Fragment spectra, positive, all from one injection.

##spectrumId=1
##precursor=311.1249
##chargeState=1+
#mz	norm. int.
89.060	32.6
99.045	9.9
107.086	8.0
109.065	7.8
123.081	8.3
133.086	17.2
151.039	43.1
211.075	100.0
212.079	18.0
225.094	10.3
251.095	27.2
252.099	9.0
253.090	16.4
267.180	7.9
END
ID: Fragments with one fitting formula: 123.081 C8H11O+, 109.065 C7H9O+, 107.086 C8H11+, 99.045 C5H7O2+, 89.060 C4H9O2+. RT 120 s.

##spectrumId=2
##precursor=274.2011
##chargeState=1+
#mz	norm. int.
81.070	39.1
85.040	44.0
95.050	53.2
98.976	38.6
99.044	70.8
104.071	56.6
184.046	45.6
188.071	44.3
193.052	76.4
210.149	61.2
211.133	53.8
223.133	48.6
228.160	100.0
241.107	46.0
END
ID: Ion formula probably C14H28NO4+. RT 120 s.

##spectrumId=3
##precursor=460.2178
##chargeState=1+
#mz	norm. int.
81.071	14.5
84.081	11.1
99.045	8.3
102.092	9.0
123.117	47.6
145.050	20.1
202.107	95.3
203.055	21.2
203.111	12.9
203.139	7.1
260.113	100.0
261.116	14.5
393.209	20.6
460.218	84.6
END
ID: Ion formula probably C21H34NO10+. Estimated probability 0.58. RT 120 s.
Chance of each structure for C21H33NO10 [M+H]+: CC1(C)CC(OC(=O)CCC(=O)O)CC(C)(C)N1CCOC(=O)CCC(=O)OCC(=O)O (in silico) (0.11) | not listed (0.89)
Annotated peaks: 81.071 = C6H9+ | 84.081 = C5H10N+ | 99.045 = C5H7O2+ | 102.092 = C5H12NO+ | 123.117 = C9H15+ | 145.050 = C6H9O4+ | 202.107 = C9H16NO4+ | 203.055 = C8H11O6+ | 260.113 = C11H18NO6+ | 460.218 = C21H34NO10+ precursor

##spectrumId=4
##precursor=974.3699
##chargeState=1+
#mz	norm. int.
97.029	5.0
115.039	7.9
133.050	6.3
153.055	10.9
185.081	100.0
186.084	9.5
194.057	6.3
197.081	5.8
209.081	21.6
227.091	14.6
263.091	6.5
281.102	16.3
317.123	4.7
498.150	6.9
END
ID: Ion formula probably C40H64NO26+. Estimated probability 0.67. RT 112 s.
Annotated peaks: 97.029 = C5H5O2+ | 115.039 = C5H7O3+ | 133.050 = C5H9O4+ | 153.055 = C8H9O3+ | 185.081 = C9H13O4+ | 197.081 = C10H13O4+ | 209.081 = C11H13O4+ | 227.091 = C11H15O5+ | 263.091 = C14H15O5+ | 281.102 = C14H17O6+ | 317.123 = C14H21O8+ | 498.150 = C36H20NO2+

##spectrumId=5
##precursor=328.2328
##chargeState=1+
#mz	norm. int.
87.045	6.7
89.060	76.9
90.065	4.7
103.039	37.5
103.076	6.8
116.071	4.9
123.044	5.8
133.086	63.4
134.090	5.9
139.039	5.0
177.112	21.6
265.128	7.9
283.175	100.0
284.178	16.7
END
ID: C14H34NO7+; most likely C14H30O7 as [M+NH4]+. No structure assigned. Class: Organooxygen compounds. Estimated probability 0.87. RT 101 s.
Chance of each structure for C14H30O7 [M+NH4]+: CCOCCOCCOCCOCCOCCOCCO (0.38) | CCC(O)COCCOCCOCCOCCOCCO (0.04) | not listed (0.58)
Annotated peaks: 87.045 = C4H7O2+ | 89.060 = C4H9O2+ | 103.039 = C4H7O3+ | 103.076 = C5H11O2+ | 123.044 = C7H7O2+ | 139.039 = C7H7O3+ | 177.112 = C8H17O4+ | 283.175 = C12H27O7+

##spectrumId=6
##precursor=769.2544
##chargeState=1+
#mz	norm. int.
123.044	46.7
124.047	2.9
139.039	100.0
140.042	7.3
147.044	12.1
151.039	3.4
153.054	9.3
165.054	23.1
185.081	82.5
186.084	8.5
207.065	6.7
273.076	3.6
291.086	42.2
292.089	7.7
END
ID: Ion formula probably C35H45O19+. Estimated probability 0.67. RT 108 s.
Annotated peaks: 123.044 = C7H7O2+ | 139.039 = C7H7O3+ | 147.044 = C9H7O2+ | 153.054 = C8H9O3+ | 165.054 = C9H9O3+ | 185.081 = C9H13O4+ | 207.065 = C11H11O4+ | 291.086 = C15H15O6+

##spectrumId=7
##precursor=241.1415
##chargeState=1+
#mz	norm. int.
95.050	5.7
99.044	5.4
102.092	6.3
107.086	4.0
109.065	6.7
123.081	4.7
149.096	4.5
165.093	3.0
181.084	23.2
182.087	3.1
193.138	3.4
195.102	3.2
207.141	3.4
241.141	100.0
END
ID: Mass differences fit CH4S to 193.138. Fragments with one fitting formula: 102.092 C5H12NO+. RT 104 s.

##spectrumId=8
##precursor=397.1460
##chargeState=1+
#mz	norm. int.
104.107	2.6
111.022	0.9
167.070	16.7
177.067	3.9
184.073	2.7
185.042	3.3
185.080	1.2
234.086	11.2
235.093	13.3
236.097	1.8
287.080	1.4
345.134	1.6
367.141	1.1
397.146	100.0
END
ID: C17H26NaO9+; most likely C17H26O9 as [M+Na]+. No structure assigned. A better scan would help confirm this. Estimated probability 0.87. RT 110 s.
Chance of each structure for C17H26O9 [M+Na]+: Dihydrosyringin, COc1cc(CCCO)cc(OC)c1OC1OC(CO)C(O)C(O)C1O (0.33) | not listed (0.67)
Annotated peaks: 167.070 = C9H11O3+ | 184.073 = C9H12O4+• | 185.042 = C6H10NaO5+ | 234.086 = C11H15NaO4+• | 235.093 = C11H16NaO4+ | 397.146 = C17H26NaO9+ precursor

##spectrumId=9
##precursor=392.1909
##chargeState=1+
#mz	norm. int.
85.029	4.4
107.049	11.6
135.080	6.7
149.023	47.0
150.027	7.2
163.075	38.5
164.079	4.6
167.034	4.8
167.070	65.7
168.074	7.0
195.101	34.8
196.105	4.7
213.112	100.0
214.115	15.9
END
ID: [M+NH4]+ of C17H26O9; a weak lead is Dihydrosyringin, COc1cc(CCCO)cc(OC)c1OC1OC(CO)C(O)C(O)C1O or something close to it. Class: Organooxygen compounds. Estimated probability 0.62. RT 109 s.
Chance of each structure for C17H26O9 [M+NH4]+: Dihydrosyringin, COc1cc(CCCO)cc(OC)c1OC1OC(CO)C(O)C(O)C1O (0.62) | not listed (0.38)
Annotated peaks: 85.029 = C4H5O2+ | 107.049 = C7H7O+ | 135.080 = C9H11O+ | 149.023 = C8H5O3+ | 163.075 = C10H11O2+ | 167.034 = C8H7O4+ | 167.070 = C9H11O3+ | 195.101 = C11H15O3+ | 213.112 = C11H17O4+

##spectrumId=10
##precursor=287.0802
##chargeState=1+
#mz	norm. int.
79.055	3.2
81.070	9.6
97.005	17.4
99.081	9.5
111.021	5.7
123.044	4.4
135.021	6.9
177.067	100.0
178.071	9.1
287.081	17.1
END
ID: Likely CCC1(COP(C)(=O)OC)COP(C)(=O)OC1 (C9H20O6P2, [M+H]+). Estimated probability 0.78. RT 110 s.
Chance of each structure for C9H20O6P2 [M+H]+: CCC1(COP(C)(=O)OC)COP(C)(=O)OC1 (0.78) | not listed (0.22)
Annotated peaks: 81.070 = C6H9+ | 97.005 = CH6O3P+ | 99.081 = C6H11O+ | 111.021 = C2H8O3P+ | 123.044 = C7H7O2+ | 135.021 = C4H8O3P+ | 177.067 = C7H14O3P+ (piece *CC1(CC)COP(C)(=O)OC1) | 287.081 = C9H21O6P2+ precursor

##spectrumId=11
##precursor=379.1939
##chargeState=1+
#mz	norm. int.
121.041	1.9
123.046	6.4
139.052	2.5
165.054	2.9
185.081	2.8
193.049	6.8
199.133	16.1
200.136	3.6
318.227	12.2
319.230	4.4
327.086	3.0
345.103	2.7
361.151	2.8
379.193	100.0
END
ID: Composition C15H32NaO9+; not identified further. This ion alone may not settle the call. RT 109 s.

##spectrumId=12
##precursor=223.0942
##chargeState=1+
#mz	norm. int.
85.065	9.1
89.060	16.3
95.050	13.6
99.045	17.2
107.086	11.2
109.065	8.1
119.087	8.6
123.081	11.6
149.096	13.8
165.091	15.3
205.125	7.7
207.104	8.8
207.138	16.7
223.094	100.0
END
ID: Ion formula probably C10H16NaO4+. Estimated probability 0.63. RT 104 s.
Annotated peaks: 85.065 = C5H9O+ | 89.060 = C4H9O2+ | 95.050 = C6H7O+ | 99.045 = C5H7O2+ | 107.086 = C8H11+ | 109.065 = C7H9O+ | 123.081 = C8H11O+ | 149.096 = C10H13O+ | 165.091 = C10H13O2+ | 223.094 = C10H16NaO4+ precursor

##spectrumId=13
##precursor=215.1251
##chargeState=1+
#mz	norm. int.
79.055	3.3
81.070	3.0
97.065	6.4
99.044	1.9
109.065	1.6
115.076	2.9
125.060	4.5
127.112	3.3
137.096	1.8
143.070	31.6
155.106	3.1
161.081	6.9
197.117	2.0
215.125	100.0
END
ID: Ion formula probably C9H20NaO4+. This ion alone may not settle the call. RT 112 s.

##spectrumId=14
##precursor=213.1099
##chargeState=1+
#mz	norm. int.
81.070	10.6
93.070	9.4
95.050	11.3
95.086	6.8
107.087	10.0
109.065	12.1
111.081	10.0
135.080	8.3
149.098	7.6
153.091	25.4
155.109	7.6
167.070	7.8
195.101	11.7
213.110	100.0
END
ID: No annotation. RT 101 s.

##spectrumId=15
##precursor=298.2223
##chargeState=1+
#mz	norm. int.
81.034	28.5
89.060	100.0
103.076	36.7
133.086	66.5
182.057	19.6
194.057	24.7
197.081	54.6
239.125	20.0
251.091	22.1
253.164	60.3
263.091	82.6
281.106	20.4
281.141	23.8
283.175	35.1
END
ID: Composition C13H32NO6+; not identified further. A better scan would help confirm this. Some main peaks are unassigned, so the spectrum may be mixed. RT 109 s.

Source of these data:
Source given for the study: environmental samples
Instrument: Q Exactive
Preparation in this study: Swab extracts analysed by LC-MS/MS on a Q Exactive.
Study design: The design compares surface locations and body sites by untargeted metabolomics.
Material: car surface swab
Area: passenger
Dataset: MS Human habitat Group 3
Keywords: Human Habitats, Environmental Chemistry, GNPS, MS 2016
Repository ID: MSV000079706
